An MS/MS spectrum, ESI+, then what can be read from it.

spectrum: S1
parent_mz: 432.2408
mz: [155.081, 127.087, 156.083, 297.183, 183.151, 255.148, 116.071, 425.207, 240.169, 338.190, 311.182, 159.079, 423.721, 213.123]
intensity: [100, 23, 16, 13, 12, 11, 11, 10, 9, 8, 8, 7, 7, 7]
By mass alone: 116.071 C5H10NO2+. RT = 2.9 min

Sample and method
Source given for the study: Homo sapiens
Acquired on: maXis
Material: fermented food
Food sample: FF5
Dataset: CF Sputum vs. Food
Accession: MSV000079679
